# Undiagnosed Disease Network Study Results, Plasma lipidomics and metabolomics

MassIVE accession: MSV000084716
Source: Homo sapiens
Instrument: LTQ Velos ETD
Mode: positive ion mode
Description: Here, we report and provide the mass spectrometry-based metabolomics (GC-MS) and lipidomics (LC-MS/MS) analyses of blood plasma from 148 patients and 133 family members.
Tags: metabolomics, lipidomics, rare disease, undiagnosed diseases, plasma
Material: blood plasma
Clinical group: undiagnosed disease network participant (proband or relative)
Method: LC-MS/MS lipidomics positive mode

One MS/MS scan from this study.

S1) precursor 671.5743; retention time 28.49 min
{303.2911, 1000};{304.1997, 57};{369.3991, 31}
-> Composition C45H76NaO2+; not identified further. This scan alone may not settle the call.
